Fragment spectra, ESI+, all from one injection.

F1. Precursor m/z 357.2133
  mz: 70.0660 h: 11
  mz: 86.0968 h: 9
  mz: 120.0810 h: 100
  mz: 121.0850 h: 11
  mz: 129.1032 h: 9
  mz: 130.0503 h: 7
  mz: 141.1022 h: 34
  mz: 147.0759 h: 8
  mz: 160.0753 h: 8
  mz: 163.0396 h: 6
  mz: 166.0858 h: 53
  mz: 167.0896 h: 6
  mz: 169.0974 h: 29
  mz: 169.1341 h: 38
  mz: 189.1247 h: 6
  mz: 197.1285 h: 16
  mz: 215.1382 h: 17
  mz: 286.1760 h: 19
Ion C16H29N4O5+, likely [M+H]+ of C16H28N4O5; structure open. Class: Polypeptides. Estimated probability 0.83. Observed at 32 s.
Structure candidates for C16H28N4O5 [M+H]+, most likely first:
CC(N)C(=O)N1CCCC1C(=O)NC(C(=O)NC(C)C(=O)O)C(C)C (in silico): 13%
not listed: 87%
Peaks:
m/z 286.1760 C13H24N3O4+ (loss of C3H5NO)
m/z 215.1382 C10H19N2O3+
m/z 197.1285 C10H17N2O2+
m/z 169.1341 C9H17N2O+
m/z 169.0974 C8H13N2O2+
m/z 166.0858 C9H12NO2+
m/z 163.0396 C9H7O3+
m/z 160.0753 C10H10NO+
m/z 147.0759 C5H11N2O3+
m/z 141.1022 C7H13N2O+
m/z 130.0503 C5H8NO3+
m/z 86.0968 C5H12N+
m/z 70.0660 C4H8N+

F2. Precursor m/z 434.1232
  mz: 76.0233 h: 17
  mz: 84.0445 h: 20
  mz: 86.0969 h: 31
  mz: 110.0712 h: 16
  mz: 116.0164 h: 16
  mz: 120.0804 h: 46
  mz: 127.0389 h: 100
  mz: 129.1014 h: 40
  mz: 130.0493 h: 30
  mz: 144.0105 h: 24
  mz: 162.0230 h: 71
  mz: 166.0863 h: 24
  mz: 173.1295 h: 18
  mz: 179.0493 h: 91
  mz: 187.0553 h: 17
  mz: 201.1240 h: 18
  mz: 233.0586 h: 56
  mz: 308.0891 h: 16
Best ion formula, uncertain: C16H24N3O9S+. Class: Carboxylic acids and derivatives. Estimated probability 0.54. Observed at 34 s.
Peaks:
m/z 201.1240 C9H17N2O3+
m/z 187.0553 C3H11N2O7+
m/z 179.0493 C13H7O+
m/z 166.0863 C9H12NO2+
m/z 144.0105 C5H6NO2S+
m/z 130.0493 C5H8NO3+
m/z 127.0389 C6H7O3+
m/z 116.0164 C4H6NOS+
m/z 110.0712 C5H8N3+
m/z 86.0969 C5H12N+
m/z 84.0445 C4H6NO+

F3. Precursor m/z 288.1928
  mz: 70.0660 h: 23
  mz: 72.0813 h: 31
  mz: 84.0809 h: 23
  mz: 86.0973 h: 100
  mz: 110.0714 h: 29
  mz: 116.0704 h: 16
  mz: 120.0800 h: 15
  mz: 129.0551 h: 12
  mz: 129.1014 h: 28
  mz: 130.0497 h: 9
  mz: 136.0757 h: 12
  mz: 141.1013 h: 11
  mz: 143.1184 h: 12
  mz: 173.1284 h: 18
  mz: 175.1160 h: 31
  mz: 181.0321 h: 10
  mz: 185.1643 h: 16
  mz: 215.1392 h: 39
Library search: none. No formula scored well. Low-mass fragments fit 173.1284 C8H17N2O2+, 143.1184 C7H15N2O+, 136.0757 C8H10NO+, 130.0497 C5H8NO3+, 129.0551 C6H9O3+, 116.0704 C5H10NO2+, 84.0809 C5H10N+, 72.0813 C4H10N+. Often a marker: 84.0809 (lysine or pipecolate immonium); isomers are possible. Observed at 34 s.

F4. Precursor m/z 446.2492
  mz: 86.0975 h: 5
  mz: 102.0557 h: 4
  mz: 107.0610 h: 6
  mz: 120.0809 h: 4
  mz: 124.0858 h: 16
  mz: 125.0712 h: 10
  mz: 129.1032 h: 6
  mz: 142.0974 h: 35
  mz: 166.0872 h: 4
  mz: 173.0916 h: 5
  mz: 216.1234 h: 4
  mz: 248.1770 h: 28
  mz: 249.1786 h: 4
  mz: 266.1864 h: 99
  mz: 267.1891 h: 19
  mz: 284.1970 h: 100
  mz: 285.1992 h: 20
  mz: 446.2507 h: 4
Ion C20H36N3O8+, likely [M+H]+ of C20H35N3O8; structure open. Estimated probability 0.78. Observed at 35 s.
Peaks:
m/z 446.2507 C20H36N3O8+ (precursor)
m/z 284.1970 C14H26N3O3+
m/z 266.1864 C14H24N3O2+
m/z 248.1770 C16H24O2+•
m/z 216.1234 C10H18NO4+
m/z 173.0916 C7H13N2O3+
m/z 142.0974 C6H12N3O+
m/z 125.0712 C6H9N2O+
m/z 124.0858 C6H10N3+
m/z 107.0610 C6H7N2+

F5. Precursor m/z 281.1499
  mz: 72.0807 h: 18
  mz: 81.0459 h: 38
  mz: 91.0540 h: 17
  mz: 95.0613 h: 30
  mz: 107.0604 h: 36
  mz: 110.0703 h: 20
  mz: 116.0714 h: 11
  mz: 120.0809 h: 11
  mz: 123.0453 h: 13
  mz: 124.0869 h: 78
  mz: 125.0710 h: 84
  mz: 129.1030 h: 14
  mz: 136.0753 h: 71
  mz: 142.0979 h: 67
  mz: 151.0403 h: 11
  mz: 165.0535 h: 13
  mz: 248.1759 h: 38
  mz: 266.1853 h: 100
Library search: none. No formula scored well. Low-mass fragments fit 125.0710 C6H9N2O+, 110.0703 C5H8N3+, 107.0604 C6H7N2+, 91.0540 C7H7+, 72.0807 C4H10N+. Often a marker: 110.0703 (histidine immonium), 91.0540 (benzyl or tropylium); isomers are possible. Observed at 37 s.

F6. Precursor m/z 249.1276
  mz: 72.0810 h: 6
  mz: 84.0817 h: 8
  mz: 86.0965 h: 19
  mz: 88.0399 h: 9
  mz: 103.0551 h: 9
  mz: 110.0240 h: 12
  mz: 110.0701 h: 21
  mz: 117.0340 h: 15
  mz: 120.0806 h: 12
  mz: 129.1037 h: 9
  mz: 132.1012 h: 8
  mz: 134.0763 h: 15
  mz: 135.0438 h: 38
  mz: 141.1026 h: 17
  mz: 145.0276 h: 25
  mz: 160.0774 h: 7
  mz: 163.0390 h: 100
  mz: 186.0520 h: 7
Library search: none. No formula scored well. Low-mass fragments fit 141.1026 C7H13N2O+, 88.0399 C3H6NO2+, 86.0965 C5H12N+, 72.0810 C4H10N+. Often a marker: 86.0965 (leucine or isoleucine immonium); isomers are possible. Observed at 37 s.

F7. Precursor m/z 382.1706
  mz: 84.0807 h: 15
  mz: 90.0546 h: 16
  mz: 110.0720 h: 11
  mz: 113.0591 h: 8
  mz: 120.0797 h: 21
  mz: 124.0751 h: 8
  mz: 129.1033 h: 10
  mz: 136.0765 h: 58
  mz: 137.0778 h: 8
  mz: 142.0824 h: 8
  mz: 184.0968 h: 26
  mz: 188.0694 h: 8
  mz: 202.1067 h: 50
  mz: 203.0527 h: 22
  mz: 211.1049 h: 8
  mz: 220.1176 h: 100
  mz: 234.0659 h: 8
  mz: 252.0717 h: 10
Ion C15H28NO10+, likely [M+H]+ of C15H27NO10; structure open. Estimated probability 0.79. Observed at 42 s.
Structure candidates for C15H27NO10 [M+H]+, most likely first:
CC(=O)NC1C(C)OC(CO)C(O)C1OC1OC(CO)C(O)C(O)C1O: 5%
CC(C)(COC1OC(CO)C(O)C(O)C1O)C(O)C(=O)NCCC(=O)O: 4%
CC(=O)NC1C(C)OC(CO)C(OC2OC(CO)C(O)C(O)C2O)C1O: 4%
not listed: 87%
Peaks:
m/z 252.0717 C8H14NO8+
m/z 220.1176 C9H18NO5+
m/z 202.1067 C9H16NO4+
m/z 188.0694 C11H10NO2+
m/z 184.0968 C9H14NO3+
m/z 124.0751 C7H10NO+
m/z 113.0591 C6H9O2+
m/z 90.0546 C3H8NO2+
m/z 84.0807 C5H10N+

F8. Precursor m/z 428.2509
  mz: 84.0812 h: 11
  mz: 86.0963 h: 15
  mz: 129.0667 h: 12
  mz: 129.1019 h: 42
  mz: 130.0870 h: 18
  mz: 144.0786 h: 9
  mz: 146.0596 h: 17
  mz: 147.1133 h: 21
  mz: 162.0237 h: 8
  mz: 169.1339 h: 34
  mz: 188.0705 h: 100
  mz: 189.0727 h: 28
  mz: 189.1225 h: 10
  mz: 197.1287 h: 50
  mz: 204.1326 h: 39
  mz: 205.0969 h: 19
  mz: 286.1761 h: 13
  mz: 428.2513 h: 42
Best ion formula, uncertain: C19H34N5O6+. Another ion of the same compound would help confirm this. Estimated probability 0.54. Observed at 50 s.
Peaks:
m/z 428.2513 C19H34N5O6+ (precursor)
m/z 286.1761 C13H24N3O4+
m/z 205.0969 C11H13N2O2+
m/z 197.1287 C10H17N2O2+
m/z 189.1225 C8H17N2O3+
m/z 188.0705 C11H10NO2+
m/z 169.1339 C9H17N2O+
m/z 147.1133 C6H15N2O2+
m/z 146.0596 C9H8NO+
m/z 130.0870 C6H12NO2+
m/z 86.0963 C5H12N+
m/z 84.0812 C5H10N+

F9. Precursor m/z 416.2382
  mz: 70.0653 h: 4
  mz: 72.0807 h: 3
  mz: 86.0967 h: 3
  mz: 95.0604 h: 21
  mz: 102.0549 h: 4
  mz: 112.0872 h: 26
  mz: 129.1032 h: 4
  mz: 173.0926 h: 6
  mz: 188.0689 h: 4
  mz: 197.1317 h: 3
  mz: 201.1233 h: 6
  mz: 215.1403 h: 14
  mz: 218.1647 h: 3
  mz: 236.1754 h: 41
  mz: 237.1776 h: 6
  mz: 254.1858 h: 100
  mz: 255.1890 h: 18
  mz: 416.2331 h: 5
Ion C19H34N3O7+, likely [M+H]+ of C19H33N3O7; structure open. Estimated probability 0.79. Observed at 51 s.
Peaks:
m/z 254.1858 C13H24N3O2+
m/z 236.1754 C13H22N3O+
m/z 215.1403 C13H17N3+•
m/z 201.1233 C9H17N2O3+
m/z 173.0926 C7H13N2O3+
m/z 112.0872 C5H10N3+
m/z 95.0604 C5H7N2+

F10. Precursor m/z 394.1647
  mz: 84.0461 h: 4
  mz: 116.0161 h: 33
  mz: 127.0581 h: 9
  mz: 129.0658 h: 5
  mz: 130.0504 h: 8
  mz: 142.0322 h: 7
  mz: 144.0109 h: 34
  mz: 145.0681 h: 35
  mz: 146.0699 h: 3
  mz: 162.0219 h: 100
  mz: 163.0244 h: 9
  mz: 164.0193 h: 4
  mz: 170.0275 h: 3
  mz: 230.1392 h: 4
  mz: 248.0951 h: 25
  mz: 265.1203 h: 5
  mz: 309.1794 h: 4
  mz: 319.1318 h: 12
Tentatively CCCC(O)CSCC(NC(=O)CCC(N)C(=O)O)C(=O)NCC(=O)O or a related isomer (C15H27N3O7S, [M+H]+). Class: Carboxylic acids and derivatives. Estimated probability 0.52. Observed at 60 s.
Structure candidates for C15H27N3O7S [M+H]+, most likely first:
NC(CCC(=O)NC(CSCCCCCO)C(=O)NCC(=O)O)C(=O)O: 9%
CC(C)(CCO)SCC(NC(=O)CCC(N)C(=O)O)C(=O)NCC(=O)O: 9%
CCCC(O)CSCC(NC(=O)CCC(N)C(=O)O)C(=O)NCC(=O)O: 5%
not listed: 77%
Peaks:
m/z 319.1318 C13H23N2O5S+ (loss of C2H5NO2)
m/z 265.1203 C10H21N2O4S+
m/z 248.0951 C10H18NO4S+
m/z 164.0193 C4H6NO6+
m/z 162.0219 C5H8NO3S+
m/z 145.0681 C7H13OS+
m/z 144.0109 C5H6NO2S+
m/z 142.0322 C6H8NOS+
m/z 130.0504 C5H8NO3+
m/z 129.0658 C5H9N2O2+
m/z 127.0581 C7H11S+
m/z 116.0161 C4H6NOS+

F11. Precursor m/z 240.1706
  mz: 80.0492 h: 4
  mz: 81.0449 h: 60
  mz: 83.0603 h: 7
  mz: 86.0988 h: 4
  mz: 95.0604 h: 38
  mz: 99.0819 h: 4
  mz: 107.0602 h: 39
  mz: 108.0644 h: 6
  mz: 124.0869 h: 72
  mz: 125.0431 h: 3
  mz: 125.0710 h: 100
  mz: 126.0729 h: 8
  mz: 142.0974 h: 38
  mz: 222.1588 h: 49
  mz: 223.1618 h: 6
Likely CCCCCC(=O)NC(CO)Cc1cnc[nH]1 (C12H21N3O2, [M+H]+). Class: Fatty Acyls. Estimated probability 0.72. Observed at 65 s.
Structure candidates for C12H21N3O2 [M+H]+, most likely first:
CCCCCC(=O)NC(CO)Cc1cnc[nH]1: 72%
not listed: 28%
Peaks:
m/z 222.1588 C12H20N3O+ (loss of H2O)
m/z 142.0974 C6H12N3O+ (piece *NC(CO)Cc1cnc[nH]1)
m/z 125.0710 C6H9N2O+ (piece *C(CO)Cc1cnc[nH]1)
m/z 124.0869 C6H10N3+
m/z 107.0602 C6H7N2+
m/z 95.0604 C5H7N2+
m/z 83.0603 C4H7N2+ (piece *Cc1cnc[nH]1)
m/z 81.0449 C4H5N2+ (piece *Cc1cnc[nH]1)
m/z 80.0492 C5H6N+

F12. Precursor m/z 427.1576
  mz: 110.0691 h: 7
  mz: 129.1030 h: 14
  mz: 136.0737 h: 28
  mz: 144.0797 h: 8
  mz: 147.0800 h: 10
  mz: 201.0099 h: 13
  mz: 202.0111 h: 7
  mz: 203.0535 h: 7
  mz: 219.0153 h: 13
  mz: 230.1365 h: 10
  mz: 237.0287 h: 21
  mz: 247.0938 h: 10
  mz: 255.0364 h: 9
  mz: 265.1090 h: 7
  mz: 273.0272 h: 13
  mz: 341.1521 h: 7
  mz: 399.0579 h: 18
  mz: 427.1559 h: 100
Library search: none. No formula scored well. Precursor loses C6H12O6 to 247.0938. Low-mass fragments fit 144.0797 C10H10N+. Observed at 70 s.

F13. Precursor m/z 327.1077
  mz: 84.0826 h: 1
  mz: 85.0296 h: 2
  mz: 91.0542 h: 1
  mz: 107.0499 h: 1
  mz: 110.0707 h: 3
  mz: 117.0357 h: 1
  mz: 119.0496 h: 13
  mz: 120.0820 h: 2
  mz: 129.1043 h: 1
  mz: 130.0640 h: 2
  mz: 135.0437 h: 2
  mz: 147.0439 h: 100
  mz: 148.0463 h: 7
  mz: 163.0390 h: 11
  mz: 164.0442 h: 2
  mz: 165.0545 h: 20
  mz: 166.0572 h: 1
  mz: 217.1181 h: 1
[M+H]+ of C15H18O8; probably Coumaroyl Hexoside, O=C(C=Cc1ccc(O)cc1)OC1OC(CO)C(O)C(O)C1O or a near isomer. Class: Cinnamic acids and derivatives. Estimated probability 0.79. Observed at 73 s.
Structure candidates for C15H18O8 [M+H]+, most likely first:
Coumaroyl Hexoside, O=C(C=Cc1ccc(O)cc1)OC1OC(CO)C(O)C(O)C1O: 32%
O=C(O)C=Cc1ccc(OC2OC(CO)C(O)C(O)C2O)cc1: 7%
O=C(C=Cc1ccccc1O)OC1OC(CO)C(O)C(O)C1O: 4%
O=C(C=Cc1ccc(O)cc1)OCC1OC(O)C(O)C(O)C1O: 3%
O=c1ccc2c(o1)CC(OC1OC(CO)C(O)C(O)C1O)C=C2: 3%
not listed: 51%
Peaks:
m/z 165.0545 C9H9O3+
m/z 163.0390 C9H7O3+
m/z 147.0439 C9H7O2+
m/z 119.0496 C8H7O+

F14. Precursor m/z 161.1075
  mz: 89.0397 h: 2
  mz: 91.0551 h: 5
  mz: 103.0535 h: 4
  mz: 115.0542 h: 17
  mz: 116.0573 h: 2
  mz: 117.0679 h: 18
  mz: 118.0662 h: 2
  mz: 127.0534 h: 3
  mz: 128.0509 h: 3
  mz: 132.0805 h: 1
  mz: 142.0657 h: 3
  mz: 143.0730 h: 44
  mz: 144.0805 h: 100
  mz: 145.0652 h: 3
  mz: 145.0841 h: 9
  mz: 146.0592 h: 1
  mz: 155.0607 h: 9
Likely Tryptamine, NCCc1c[nH]c2ccccc12 (C10H12N2, [M+H]+). Class: Indoles and derivatives. Estimated probability 0.83. Observed at 74 s.
Structure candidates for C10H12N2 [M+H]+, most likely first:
Tryptamine, NCCc1c[nH]c2ccccc12: 83%
not listed: 17%
Peaks:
m/z 144.0805 C10H10N+ (loss of NH3)
m/z 143.0730 C10H9N+•
m/z 115.0542 C9H7+ (loss of CH6N2)
m/z 91.0551 C7H7+ (loss of C3H6N2)

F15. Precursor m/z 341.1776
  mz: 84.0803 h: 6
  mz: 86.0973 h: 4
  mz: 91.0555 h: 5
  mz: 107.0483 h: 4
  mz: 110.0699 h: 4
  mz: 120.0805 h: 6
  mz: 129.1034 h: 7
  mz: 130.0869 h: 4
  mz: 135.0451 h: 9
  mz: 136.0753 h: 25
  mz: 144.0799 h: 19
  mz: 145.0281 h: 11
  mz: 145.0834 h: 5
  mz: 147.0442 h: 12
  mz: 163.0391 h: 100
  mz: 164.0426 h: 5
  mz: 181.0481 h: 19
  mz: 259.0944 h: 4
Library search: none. No formula scored well. Low-mass fragments fit 144.0799 C10H10N+, 84.0803 C5H10N+. Observed at 76 s.

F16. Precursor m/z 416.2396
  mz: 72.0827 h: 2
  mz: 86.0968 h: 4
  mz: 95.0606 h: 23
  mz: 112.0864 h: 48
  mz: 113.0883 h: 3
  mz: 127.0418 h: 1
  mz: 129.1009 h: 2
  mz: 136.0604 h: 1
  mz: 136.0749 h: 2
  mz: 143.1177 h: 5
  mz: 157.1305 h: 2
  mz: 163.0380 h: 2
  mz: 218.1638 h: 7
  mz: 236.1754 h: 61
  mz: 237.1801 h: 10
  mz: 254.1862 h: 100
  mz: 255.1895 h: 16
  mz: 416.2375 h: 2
Ion C19H34N3O7+, likely [M+H]+ of C19H33N3O7; structure open. Estimated probability 0.81. Observed at 92 s.
Peaks:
m/z 416.2375 C19H34N3O7+ (precursor)
m/z 254.1862 C13H24N3O2+
m/z 236.1754 C13H22N3O+
m/z 218.1638 C13H20N3+
m/z 143.1177 C7H15N2O+
m/z 112.0864 C5H10N3+
m/z 95.0606 C5H7N2+

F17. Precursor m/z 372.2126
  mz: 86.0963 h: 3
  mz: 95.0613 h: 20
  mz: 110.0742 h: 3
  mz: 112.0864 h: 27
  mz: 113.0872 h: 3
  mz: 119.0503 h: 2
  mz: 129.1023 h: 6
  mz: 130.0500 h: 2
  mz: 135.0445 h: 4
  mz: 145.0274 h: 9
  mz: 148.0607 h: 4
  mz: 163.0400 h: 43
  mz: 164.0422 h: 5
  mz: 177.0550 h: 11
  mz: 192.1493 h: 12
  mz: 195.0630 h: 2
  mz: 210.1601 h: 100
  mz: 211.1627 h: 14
Ion C17H30N3O6+, likely [M+H]+ of C17H29N3O6; structure open. Estimated probability 0.76. Observed at 94 s.
Structure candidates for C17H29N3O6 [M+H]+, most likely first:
CCCCCC(=O)NCCc1cncn1C1OC(CO)C(O)C(O)C1O (in silico): 13%
not listed: 87%
Peaks:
m/z 210.1601 C11H20N3O+
m/z 192.1493 C11H18N3+
m/z 177.0550 C10H9O3+
m/z 145.0274 C9H5O2+
m/z 135.0445 C8H7O2+
m/z 112.0864 C5H10N3+

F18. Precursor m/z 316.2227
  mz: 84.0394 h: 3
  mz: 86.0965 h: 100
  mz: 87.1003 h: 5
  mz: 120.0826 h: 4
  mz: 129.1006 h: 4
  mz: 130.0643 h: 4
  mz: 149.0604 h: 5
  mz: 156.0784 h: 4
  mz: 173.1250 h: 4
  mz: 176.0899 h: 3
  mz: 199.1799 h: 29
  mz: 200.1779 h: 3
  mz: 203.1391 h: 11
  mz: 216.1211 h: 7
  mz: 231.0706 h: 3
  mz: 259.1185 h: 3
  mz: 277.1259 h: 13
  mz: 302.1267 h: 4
Best ion formula, uncertain: C15H30N3O4+. The call may need more than this one scan. Estimated probability 0.78. Observed at 97 s.
Peaks:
m/z 203.1391 C9H19N2O3+
m/z 199.1799 C11H23N2O+
m/z 149.0604 C9H9O2+
m/z 86.0965 C5H12N+

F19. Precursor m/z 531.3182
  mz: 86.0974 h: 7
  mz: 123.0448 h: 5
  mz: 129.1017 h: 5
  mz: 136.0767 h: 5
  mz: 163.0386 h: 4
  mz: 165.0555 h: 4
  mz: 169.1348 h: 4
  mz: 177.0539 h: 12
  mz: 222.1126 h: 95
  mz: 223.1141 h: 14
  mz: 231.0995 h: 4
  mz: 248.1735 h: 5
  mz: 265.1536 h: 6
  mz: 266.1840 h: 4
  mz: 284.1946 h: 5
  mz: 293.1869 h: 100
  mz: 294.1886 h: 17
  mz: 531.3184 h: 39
Likely Kukoamine A, O=C(CCc1ccc(O)c(O)c1)NCCCNCCCCNCCCNC(=O)CCc1ccc(O)c(O)c1 (C28H42N4O6, [M+H]+). Class: Phenols. Estimated probability 0.81. Observed at 104 s.
Structure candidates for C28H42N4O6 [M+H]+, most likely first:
Kukoamine A, O=C(CCc1ccc(O)c(O)c1)NCCCNCCCCNCCCNC(=O)CCc1ccc(O)c(O)c1: 81%
Kukoamine B, NCCCN(CCCCNCCCNC(=O)CCc1ccc(O)c(O)c1)C(=O)CCc1ccc(O)c(O)c1: 14%
not listed: 5%
Peaks:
m/z 531.3184 C28H43N4O6+ (precursor)
m/z 293.1869 C16H25N2O3+ (piece *CCCCNCCCNC(=O)CCc1ccc(O)c(O)c1)
m/z 265.1536 C14H21N2O3+ (piece *CCNCCCNC(=O)CCc1ccc(O)c(O)c1)
m/z 222.1126 C12H16NO3+ (piece *CCCNC(=O)CCc1ccc(O)c(O)c1)
m/z 177.0539 C10H9O3+
m/z 163.0386 C9H7O3+
m/z 123.0448 C7H7O2+ (piece *Cc1ccc(O)c(O)c1)

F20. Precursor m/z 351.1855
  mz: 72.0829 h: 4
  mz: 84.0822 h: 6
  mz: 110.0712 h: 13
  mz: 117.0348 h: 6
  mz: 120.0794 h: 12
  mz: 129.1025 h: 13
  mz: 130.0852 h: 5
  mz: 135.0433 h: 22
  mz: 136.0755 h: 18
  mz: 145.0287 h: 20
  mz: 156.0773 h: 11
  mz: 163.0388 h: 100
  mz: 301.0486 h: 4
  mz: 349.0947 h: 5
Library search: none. No formula scored well. Low-mass fragments fit 136.0755 C8H10NO+. Often a marker: 136.0755 (tyrosine immonium); isomers are possible. Observed at 111 s.

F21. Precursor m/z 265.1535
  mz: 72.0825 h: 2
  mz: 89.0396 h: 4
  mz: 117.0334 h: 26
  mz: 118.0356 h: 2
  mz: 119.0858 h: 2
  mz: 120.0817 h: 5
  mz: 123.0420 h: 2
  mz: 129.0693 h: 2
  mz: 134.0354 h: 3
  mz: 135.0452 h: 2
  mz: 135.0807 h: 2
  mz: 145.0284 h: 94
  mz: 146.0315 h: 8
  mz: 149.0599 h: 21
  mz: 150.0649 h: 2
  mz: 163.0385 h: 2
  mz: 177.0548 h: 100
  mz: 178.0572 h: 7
Best ion formula, uncertain: C14H21N2O3+. A better scan would help confirm this. Estimated probability 0.71. Observed at 118 s.
Peaks:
m/z 177.0548 C10H9O3+ (loss of C4H12N2)
m/z 149.0599 C9H9O2+
m/z 145.0284 C9H5O2+
m/z 117.0334 C8H5O+

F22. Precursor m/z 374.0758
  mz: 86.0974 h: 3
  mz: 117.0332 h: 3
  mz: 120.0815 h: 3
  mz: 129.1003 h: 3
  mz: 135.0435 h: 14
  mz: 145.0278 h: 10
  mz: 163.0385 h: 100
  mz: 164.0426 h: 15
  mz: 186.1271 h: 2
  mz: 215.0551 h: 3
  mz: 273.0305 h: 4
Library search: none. Candidate ion formulas, none certain: C13H17N3O8P+, score 0.29. Observed at 131 s.

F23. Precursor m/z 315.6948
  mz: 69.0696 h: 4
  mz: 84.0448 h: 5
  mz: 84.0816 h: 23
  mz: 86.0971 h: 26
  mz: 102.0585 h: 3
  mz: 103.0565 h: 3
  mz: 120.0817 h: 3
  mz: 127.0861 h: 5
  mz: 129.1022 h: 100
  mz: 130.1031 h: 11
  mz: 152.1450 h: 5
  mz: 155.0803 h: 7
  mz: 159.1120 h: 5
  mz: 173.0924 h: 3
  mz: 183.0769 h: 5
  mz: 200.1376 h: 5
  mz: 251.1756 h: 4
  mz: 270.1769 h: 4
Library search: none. No formula scored well. Low-mass fragments fit 86.0971 C5H12N+. Often a marker: 86.0971 (leucine or isoleucine immonium); isomers are possible. Observed at 142 s.

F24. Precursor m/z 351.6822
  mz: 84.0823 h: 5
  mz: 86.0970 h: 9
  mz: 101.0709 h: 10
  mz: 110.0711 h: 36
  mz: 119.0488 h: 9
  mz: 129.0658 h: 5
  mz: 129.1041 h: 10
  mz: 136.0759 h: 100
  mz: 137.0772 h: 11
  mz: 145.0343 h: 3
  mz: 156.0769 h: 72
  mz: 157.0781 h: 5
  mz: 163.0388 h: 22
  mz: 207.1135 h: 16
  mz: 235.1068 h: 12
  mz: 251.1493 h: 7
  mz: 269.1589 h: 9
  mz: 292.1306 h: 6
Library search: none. No formula scored well. Low-mass fragments fit 136.0759 C8H10NO+, 110.0711 C5H8N3+, 101.0709 C4H9N2O+, 86.0970 C5H12N+. Often a marker: 136.0759 (tyrosine immonium), 110.0711 (histidine immonium); isomers are possible. Observed at 154 s.

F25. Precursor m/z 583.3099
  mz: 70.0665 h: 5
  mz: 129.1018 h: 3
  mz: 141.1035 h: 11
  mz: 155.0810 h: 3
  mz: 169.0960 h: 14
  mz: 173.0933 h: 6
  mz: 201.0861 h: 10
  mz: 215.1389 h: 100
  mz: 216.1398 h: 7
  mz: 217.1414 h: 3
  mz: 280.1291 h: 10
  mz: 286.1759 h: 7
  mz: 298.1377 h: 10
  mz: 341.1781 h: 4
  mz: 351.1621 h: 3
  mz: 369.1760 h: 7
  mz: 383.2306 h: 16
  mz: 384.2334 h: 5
Ion C26H43N6O9+, likely [M+H]+ of C26H42N6O9; structure open. Class: Polypeptides. Estimated probability 0.81. Observed at 171 s.
Peaks:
m/z 369.1760 C16H25N4O6+
m/z 286.1759 C13H24N3O4+
m/z 280.1291 C13H18N3O4+
m/z 215.1389 C10H19N2O3+
m/z 201.0861 C8H13N2O4+
m/z 169.0960 C8H13N2O2+

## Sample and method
Source given for the study: food metagenome
MS platform: maXis
Preparation in this study: Ethanol extraction of food samples; C18 reversed-phase UHPLC, Bruker maXis Impact QTOF, positive-mode data-dependent LC-MS/MS.
Sample metadata: food description: tomato; material: Tomatoes_canned_low_sodium; method: C18 RP-UHPLC, positive mode LC-MS/MS, Bruker maXis Impact; extract: ethanol
Data set: GFOP - Food - Plate22 grain complex
Repository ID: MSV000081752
